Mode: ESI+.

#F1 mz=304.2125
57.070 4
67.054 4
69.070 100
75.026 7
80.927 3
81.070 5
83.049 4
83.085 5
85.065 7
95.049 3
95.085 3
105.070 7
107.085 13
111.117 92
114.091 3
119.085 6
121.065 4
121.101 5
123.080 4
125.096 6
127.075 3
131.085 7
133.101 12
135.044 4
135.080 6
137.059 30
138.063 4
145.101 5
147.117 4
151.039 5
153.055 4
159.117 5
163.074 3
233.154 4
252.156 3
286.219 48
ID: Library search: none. No confident formula. Fragments with one fitting formula: 125.096 C8H13O+, 111.117 C8H15+, 85.065 C5H9O+, 81.070 C6H9+, 69.070 C5H9+. RT 8.3 min.

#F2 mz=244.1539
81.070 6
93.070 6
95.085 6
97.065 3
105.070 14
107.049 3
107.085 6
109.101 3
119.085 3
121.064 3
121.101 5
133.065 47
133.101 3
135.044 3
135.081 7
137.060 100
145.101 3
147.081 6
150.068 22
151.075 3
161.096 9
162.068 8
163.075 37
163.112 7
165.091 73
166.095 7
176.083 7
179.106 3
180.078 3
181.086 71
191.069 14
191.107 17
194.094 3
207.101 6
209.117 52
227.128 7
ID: Ion C12H22NO4+, likely [M+NH4]+ of C12H18O4; structure open. (p = 0.98). RT 8.3 min.
Annotated peaks: 81.070: C6H9+ | 93.070: C7H9+ | 95.085: C7H11+ | 105.070: C8H9+ | 107.085: C8H11+ | 121.101: C9H13+ | 133.065: C9H9O+ | 135.081: C9H11O+ | 147.081: C10H11O+ loss of C2H11NO3 | 150.068: C9H10O2+• | 161.096: C11H13O+ loss of CH9NO3 | 163.075: C10H11O2+ loss of C2H11NO2 | 163.112: C11H15O+ loss of CH7NO3 | 165.091: C10H13O2+ loss of C2H9NO2 | 181.086: C10H13O3+ loss of C2H9NO | 191.107: C12H15O2+ loss of 2 H2O + NH3 | 209.117: C12H17O3+ loss of H2O + NH3 | 227.128: C12H19O4+ loss of NH3
Candidates for C12H18O4 [M+NH4]+, with the chance of each: 18% 3-[4-(2-hydroxyethoxy)-3-methoxyphenyl]propan-1-ol, COc1cc(CCCO)ccc1OCCO | 82% not listed

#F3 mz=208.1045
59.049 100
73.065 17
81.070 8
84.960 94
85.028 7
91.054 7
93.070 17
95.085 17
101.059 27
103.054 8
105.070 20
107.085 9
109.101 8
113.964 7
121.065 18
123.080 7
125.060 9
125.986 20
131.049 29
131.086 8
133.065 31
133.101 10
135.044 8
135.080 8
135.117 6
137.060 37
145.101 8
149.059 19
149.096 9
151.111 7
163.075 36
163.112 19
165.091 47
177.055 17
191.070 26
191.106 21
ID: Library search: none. No confident formula. Fragments with one fitting formula: 145.101 C11H13+, 135.117 C10H15+, 133.101 C10H13+, 131.086 C10H11+, 125.060 C7H9O2+, 101.059 C5H9O2+, 85.028 C4H5O2+, 81.070 C6H9+, 73.065 C4H9O+, 59.049 C3H7O+. RT 8.4 min.

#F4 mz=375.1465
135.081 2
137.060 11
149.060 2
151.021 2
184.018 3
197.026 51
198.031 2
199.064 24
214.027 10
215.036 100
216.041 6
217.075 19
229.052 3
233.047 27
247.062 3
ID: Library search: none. Tentative formulas, best first: C19H24N2O4P+ (79% of fragment height). RT 8.4 min.

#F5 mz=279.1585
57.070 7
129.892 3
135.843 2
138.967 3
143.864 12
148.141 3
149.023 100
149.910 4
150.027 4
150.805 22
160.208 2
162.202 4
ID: Ion C16H23O4+, likely [M+H]+ of C16H22O4; structure open. Class: Benzene and substituted derivatives. (p = 0.89). RT 8.2 min.
Annotated peaks: 57.070: C4H9+ | 149.023: C8H5O3+
Candidates for C16H22O4 [M+H]+, with the chance of each: 43% Dibutyl phthalate, CCCCOC(=O)c1ccccc1C(=O)OCCCC | 8% Diisobutyl phthalate, CC(C)COC(=O)c1ccccc1C(=O)OCC(C)C | 4% Octyl hydrogen phthalate, CCCCCCCCOC(=O)c1ccccc1C(=O)O | 45% not listed

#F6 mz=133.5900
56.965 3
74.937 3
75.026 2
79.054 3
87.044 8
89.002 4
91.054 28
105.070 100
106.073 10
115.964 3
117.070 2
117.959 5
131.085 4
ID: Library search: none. No confident formula. RT 8.1 min.

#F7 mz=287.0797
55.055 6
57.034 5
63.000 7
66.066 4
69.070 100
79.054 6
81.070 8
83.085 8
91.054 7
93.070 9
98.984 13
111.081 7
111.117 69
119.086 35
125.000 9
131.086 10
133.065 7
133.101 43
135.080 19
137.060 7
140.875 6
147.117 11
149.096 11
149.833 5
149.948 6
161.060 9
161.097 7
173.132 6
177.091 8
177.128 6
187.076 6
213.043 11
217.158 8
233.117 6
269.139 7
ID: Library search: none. No confident formula. Fragments with one fitting formula: 149.096 C10H13O+, 135.080 C9H11O+, 133.101 C10H13+, 131.086 C10H11+, 119.086 C9H11+, 111.117 C8H15+, 111.081 C7H11O+, 93.070 C7H9+, 91.054 C7H7+, 83.085 C6H11+, 81.070 C6H9+, 79.054 C6H7+, 69.070 C5H9+, 57.034 C3H5O+, 55.055 C4H7+. RT 8.1 min.

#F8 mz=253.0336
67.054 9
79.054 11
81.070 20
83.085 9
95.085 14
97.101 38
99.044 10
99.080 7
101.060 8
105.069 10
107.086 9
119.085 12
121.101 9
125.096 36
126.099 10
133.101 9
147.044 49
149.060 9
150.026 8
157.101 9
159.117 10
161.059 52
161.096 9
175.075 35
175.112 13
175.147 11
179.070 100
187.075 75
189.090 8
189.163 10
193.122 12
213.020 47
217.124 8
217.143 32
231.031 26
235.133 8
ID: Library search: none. No confident formula. Fragments with one fitting formula: 101.060 C5H9O2+, 99.044 C5H7O2+, 79.054 C6H7+, 67.054 C5H7+. RT 8.2 min.

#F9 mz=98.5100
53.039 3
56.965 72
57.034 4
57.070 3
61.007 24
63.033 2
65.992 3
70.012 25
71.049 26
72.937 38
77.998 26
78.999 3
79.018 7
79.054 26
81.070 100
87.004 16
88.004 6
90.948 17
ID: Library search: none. No confident formula. RT 8.2 min.

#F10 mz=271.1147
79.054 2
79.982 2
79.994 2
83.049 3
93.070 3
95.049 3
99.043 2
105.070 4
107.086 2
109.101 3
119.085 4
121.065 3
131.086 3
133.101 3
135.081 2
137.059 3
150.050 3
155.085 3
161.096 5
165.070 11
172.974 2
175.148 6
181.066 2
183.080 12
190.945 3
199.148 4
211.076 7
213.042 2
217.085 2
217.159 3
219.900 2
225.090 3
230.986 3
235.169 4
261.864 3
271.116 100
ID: Ion formula C11H20NaO6+; adduct and structure open. This ion alone may not settle the call. RT 8.2 min.

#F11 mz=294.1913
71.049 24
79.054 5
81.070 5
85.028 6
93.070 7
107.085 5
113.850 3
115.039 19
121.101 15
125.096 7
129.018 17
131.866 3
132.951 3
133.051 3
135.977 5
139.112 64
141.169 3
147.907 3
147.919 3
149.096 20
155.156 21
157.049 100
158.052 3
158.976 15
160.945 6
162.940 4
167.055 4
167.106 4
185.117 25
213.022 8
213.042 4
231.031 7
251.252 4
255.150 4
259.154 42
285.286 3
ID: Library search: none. No confident formula. Neutral losses: H2O + NH3 to 259.154. Fragments with one fitting formula: 93.070 C7H9+, 85.028 C4H5O2+, 71.049 C4H7O+. RT 8.4 min.

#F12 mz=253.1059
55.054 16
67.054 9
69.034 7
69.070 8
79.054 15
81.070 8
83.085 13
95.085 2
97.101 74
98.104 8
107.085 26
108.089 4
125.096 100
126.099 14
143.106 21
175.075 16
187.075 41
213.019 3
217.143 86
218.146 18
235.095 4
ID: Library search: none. No confident formula. Fragments with one fitting formula: 143.106 C8H15O2+, 125.096 C8H13O+, 107.085 C8H11+, 97.101 C7H13+, 83.085 C6H11+, 81.070 C6H9+, 79.054 C6H7+, 69.070 C5H9+, 69.034 C4H5O+, 67.054 C5H7+, 55.054 C4H7+. RT 8.1 min.

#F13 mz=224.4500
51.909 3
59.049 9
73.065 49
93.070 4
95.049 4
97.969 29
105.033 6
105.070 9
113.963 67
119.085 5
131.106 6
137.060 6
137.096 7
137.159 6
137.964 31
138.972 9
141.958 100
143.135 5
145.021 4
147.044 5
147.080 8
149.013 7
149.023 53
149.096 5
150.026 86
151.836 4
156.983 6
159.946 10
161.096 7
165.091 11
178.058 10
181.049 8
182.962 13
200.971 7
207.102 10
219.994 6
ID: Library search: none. No confident formula. RT 8.1 min.

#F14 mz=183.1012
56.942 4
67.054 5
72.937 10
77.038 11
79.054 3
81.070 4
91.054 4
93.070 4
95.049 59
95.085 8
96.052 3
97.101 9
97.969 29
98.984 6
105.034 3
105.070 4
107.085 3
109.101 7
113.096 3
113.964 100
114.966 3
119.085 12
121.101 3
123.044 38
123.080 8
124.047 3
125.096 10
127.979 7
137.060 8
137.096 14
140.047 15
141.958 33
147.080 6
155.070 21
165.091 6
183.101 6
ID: Best ion formula, uncertain: C10H15O3+. (p = 0.63). RT 8.4 min.
Annotated peaks: 67.054: C5H7+ | 77.038: C6H5+ | 81.070: C6H9+ | 91.054: C7H7+ loss of C3H8O3 | 93.070: C7H9+ loss of C3H6O3 | 95.049: C6H7O+ loss of C4H8O2 | 95.085: C7H11+ loss of C3H4O3 | 97.101: C7H13+ loss of C3H2O3 | 109.101: C8H13+ loss of C2H2O3 | 119.085: C9H11+ loss of CH2O2 + H2O | 123.044: C7H7O2+ loss of C3H8O | 123.080: C8H11O+ loss of C2H4O2 | 125.096: C8H13O+ loss of C2H2O2 | 137.060: C8H9O2+ loss of C2H6O | 137.096: C9H13O+ loss of CH2O2 | 140.047: C7H8O3+• | 147.080: C10H11O+ loss of 2 H2O | 155.070: C8H11O3+ loss of C2H4 | 165.091: C10H13O2+ loss of H2O | 183.101: precursor

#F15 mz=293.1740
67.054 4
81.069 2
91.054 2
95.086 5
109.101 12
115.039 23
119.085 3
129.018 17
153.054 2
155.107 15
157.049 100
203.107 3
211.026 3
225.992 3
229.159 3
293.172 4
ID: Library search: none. Tentative formulas, best first: C17H25O4+ (88% of fragment height). Assuming C17H25O4+: peaks explained: 157.049 C7H9O4+, 155.107 C9H15O2+, 129.018 C5H5O4+, 115.039 C5H7O3+, 109.101 C8H13+, 95.086 C7H11+. RT 8.3 min.

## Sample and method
Listed for the study as a whole: Bacteria, Fungi
Instrument: Q Exactive Plus
Material: wood shavings extract
Method: reverse phase LC-MS/MS, Q Exactive Plus
Extract: 50% methanol soak
Title: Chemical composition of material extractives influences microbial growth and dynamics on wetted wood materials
